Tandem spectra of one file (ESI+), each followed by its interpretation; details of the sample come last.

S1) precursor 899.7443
Tall [> 30 %]:
67.054 [C5H7+], 69.070 [C5H9+], 79.054 [C6H7+], 81.070 [C6H9+], 83.085 [C6H11+], 93.070 [C7H9+], 95.085 [C7H11+], 97.101 [C7H13+], 107.085 [C8H11+], 109.101 [C8H13+], 121.101 [C9H13+], 135.117 [C10H15+], 601.515
Medium [5–30 %]:
91.054 [C7H7+], 119.085 [C9H11+], 603.530
Which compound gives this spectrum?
Best ion formula, uncertain: C55H104KO6+. Collision energy 27.5.

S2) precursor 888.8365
Tall [> 30 %]:
67.054 [C5H7+], 69.070 [C5H9+], 71.085 [C5H11+], 81.070 [C6H9+], 83.085 [C6H11+], 85.101 [C6H13+], 95.085 [C7H11+], 97.101 [C7H13+], 109.101 [C8H13+], 111.117 [C8H15+], 563.540 [C37H71O3+], 589.554 [C39H73O3+]
Medium [5–30 %]:
121.101 [C9H13+], 123.117 [C9H15+], 590.555, 591.569 [C39H75O3+], 603.532 [C39H71O4+], 615.572
What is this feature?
Best ion formula, uncertain: C57H110NO5+. Collision energy 27.5.

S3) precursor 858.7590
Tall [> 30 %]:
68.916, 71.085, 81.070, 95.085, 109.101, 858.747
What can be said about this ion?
Best ion formula, uncertain: C53H102NaO6+. Collision energy 27.5.

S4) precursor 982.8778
Tall [> 30 %]:
69.070 [C5H9+], 81.070 [C6H9+], 83.085 [C6H11+], 93.070 [C7H9+], 95.085 [C7H11+], 109.101 [C8H13+], 121.101 [C9H13+], 599.502, 633.580 [C41H77O4+], 685.612 [C45H81O4+]
Medium [5–30 %]:
79.054 [C6H7+], 91.054 [C7H7+], 97.101 [C7H13+], 105.070 [C8H9+], 107.085 [C8H11+], 119.085 [C9H11+], 135.116 [C10H15+], 683.594 [C43H80NaO4+]
Annotation?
Best ion formula, uncertain: C61H117NNaO6+. This ion alone may not settle the call. Collision energy 27.5.

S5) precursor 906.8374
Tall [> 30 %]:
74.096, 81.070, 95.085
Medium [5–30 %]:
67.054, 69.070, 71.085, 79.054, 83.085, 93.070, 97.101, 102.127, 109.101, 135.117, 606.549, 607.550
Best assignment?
Composition C57H110NO6+; not identified further. The selected precursor is its M+2 isotope peak. Collision energy 27.5.

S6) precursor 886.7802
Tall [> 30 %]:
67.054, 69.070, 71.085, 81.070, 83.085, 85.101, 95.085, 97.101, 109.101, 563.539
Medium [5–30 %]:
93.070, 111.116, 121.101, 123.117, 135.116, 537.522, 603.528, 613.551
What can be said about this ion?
By mass alone: 135.116 C10H15+, 123.117 C9H15+, 121.101 C9H13+, 111.116 C8H15+, 109.101 C8H13+, 97.101 C7H13+, 95.085 C7H11+, 93.070 C7H9+, 85.101 C6H13+, 83.085 C6H11+, 81.070 C6H9+, 71.085 C5H11+, 69.070 C5H9+, 67.054 C5H7+. Collision energy 27.5.

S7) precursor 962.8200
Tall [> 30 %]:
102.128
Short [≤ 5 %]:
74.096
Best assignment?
Composition C61H110NaO6+; not identified further. The selected precursor is its M+1 isotope peak. Collision energy 27.5.

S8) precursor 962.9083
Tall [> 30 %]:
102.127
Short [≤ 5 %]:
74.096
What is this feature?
Best ion formula, uncertain: C61H120NO6+. Collision energy 27.5.

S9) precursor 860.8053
Tall [> 30 %]:
71.085 [C5H11+], 81.070 [C6H9+], 83.085 [C6H11+], 85.101 [C6H13+], 95.085 [C7H11+], 537.526
Medium [5–30 %]:
67.054 [C5H7+], 69.070 [C5H9+]
What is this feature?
Best ion formula, uncertain: C55H106NO5+. This ion alone may not settle the call. Collision energy 27.5.

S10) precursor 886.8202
Tall [> 30 %]:
71.085 [C5H11+], 85.101 [C6H13+], 537.523 [C35H69O3+]
Medium [5–30 %]:
67.054 [C5H7+], 69.070 [C5H9+], 81.070 [C6H9+], 83.085 [C6H11+], 93.070 [C7H9+], 95.085 [C7H11+], 97.101 [C7H13+], 109.101 [C8H13+], 121.101 [C9H13+], 133.101 [C10H13+], 217.195 [C16H25+], 315.268 [C22H35O+], 538.524, 563.536, 613.550
Identity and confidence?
Best ion formula, uncertain: C57H108NO5+. Collision energy 27.5.

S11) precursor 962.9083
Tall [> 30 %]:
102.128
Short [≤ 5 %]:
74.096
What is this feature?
Best ion formula, uncertain: C61H120NO6+. Collision energy 27.5.

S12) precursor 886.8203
Tall [> 30 %]:
71.085 [C5H11+], 85.101 [C6H13+], 537.522 [C35H69O3+]
Medium [5–30 %]:
67.054 [C5H7+], 69.070 [C5H9+], 81.070 [C6H9+], 83.085 [C6H11+], 91.054 [C7H7+], 95.085 [C7H11+], 97.101 [C7H13+], 109.101 [C8H13+], 133.101 [C10H13+], 203.179 [C15H23+], 217.195 [C16H25+], 297.258, 315.268 [C22H35O+], 563.541, 613.552
Identity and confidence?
Best ion formula, uncertain: C57H108NO5+. Collision energy 27.5.

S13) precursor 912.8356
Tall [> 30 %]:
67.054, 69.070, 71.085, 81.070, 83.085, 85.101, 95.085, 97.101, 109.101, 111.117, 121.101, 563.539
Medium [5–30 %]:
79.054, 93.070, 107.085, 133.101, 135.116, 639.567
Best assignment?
By mass alone: 135.116 C10H15+, 133.101 C10H13+, 121.101 C9H13+, 111.117 C8H15+, 109.101 C8H13+, 107.085 C8H11+, 97.101 C7H13+, 95.085 C7H11+, 93.070 C7H9+, 85.101 C6H13+, 83.085 C6H11+, 81.070 C6H9+, 79.054 C6H7+, 71.085 C5H11+, 69.070 C5H9+, 67.054 C5H7+. Collision energy 27.5.

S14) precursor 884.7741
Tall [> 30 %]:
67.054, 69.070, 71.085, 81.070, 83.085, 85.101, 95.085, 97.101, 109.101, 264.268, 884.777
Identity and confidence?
Best ion formula, uncertain: C55H104NaO6+. Collision energy 27.5.

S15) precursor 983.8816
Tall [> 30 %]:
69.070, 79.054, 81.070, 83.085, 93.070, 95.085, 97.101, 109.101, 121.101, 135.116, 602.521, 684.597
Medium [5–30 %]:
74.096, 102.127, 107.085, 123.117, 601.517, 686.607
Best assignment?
By mass alone: 135.116 C10H15+, 123.117 C9H15+, 121.101 C9H13+, 109.101 C8H13+, 107.085 C8H11+, 102.127 C6H16N+, 97.101 C7H13+, 95.085 C7H11+, 93.070 C7H9+, 83.085 C6H11+, 81.070 C6H9+, 79.054 C6H7+, 74.096 C4H12N+, 69.070 C5H9+. Collision energy 27.5.

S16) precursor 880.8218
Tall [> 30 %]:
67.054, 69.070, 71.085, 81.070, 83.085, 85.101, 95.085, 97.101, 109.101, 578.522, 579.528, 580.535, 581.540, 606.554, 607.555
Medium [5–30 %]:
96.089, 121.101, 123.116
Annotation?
Best ion formula, uncertain: C55H108NO6+. Collision energy 27.5.

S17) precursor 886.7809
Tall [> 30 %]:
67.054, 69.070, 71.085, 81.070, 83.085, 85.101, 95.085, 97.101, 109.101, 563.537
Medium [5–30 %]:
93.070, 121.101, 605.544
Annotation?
By mass alone: 121.101 C9H13+, 109.101 C8H13+, 97.101 C7H13+, 95.085 C7H11+, 93.070 C7H9+, 85.101 C6H13+, 83.085 C6H11+, 81.070 C6H9+, 71.085 C5H11+, 69.070 C5H9+, 67.054 C5H7+. Collision energy 27.5.

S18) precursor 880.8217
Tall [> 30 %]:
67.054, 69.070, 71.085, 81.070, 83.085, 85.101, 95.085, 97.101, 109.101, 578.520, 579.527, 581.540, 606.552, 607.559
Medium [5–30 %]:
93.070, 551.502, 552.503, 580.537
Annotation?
Best ion formula, uncertain: C55H108NO6+. Collision energy 27.5.

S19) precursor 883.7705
Tall [> 30 %]:
67.054 [C5H7+], 69.070 [C5H9+], 71.086 [C5H11+], 81.070 [C6H9+], 83.085 [C6H11+], 85.101 [C6H13+], 95.085 [C7H11+], 96.951, 97.101 [C7H13+], 115.912, 171.156, 244.167, 488.366, 550.469, 555.061, 627.529, 883.769 [C55H104NaO6+ precursor]
Medium [5–30 %]:
121.101 [C9H13+]
What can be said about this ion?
C55H104NaO6+; most likely C55H104O6 as [M+Na]+. No structure assigned. Likely class: Glycerolipids. This scan alone may not settle the call. Collision energy 27.5.

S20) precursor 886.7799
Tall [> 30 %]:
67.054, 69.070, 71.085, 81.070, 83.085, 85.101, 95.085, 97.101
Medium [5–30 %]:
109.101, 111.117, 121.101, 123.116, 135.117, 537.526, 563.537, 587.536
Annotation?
By mass alone: 135.117 C10H15+, 123.116 C9H15+, 121.101 C9H13+, 111.117 C8H15+, 109.101 C8H13+, 97.101 C7H13+, 95.085 C7H11+, 85.101 C6H13+, 83.085 C6H11+, 81.070 C6H9+, 71.085 C5H11+, 69.070 C5H9+, 67.054 C5H7+. Collision energy 27.5.

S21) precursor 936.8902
Tall [> 30 %]:
74.096, 102.127
Medium [5–30 %]:
69.070 [C5H9+], 71.085 [C5H11+], 75.055, 75.100, 81.070 [C6H9+], 83.085 [C6H11+], 85.101 [C6H13+], 95.085 [C7H11+], 97.101 [C7H13+], 591.570 [C39H75O3+]
Short [≤ 5 %]:
67.054 [C5H7+], 79.054, 109.101, 121.101 [C9H13+]
What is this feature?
Best ion formula, uncertain: C59H118NO6+. Collision energy 27.5.

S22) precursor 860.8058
Tall [> 30 %]:
71.086 [C5H11+], 81.070 [C6H9+], 85.101 [C6H13+], 95.085 [C7H11+], 537.523 [C35H69O3+]
Medium [5–30 %]:
67.054 [C5H7+], 83.085 [C6H11+]
Identity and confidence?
Best ion formula, uncertain: C55H106NO5+. This ion alone may not settle the call. Collision energy 27.5.

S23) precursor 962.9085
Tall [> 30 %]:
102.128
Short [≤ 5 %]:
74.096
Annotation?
Best ion formula, uncertain: C61H120NO6+. Likely class: Glycerolipids. Collision energy 27.5.

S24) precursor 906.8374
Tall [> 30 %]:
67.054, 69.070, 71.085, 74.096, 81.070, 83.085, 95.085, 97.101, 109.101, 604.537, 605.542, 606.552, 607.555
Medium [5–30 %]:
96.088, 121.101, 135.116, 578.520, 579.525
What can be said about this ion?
Composition C57H110NO6+; not identified further. The selected precursor is its M+2 isotope peak. Collision energy 27.5.

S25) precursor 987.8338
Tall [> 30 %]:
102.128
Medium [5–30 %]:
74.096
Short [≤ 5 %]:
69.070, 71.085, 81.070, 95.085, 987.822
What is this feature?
By mass alone: 102.128 C6H16N+, 74.096 C4H12N+. Collision energy 27.5.
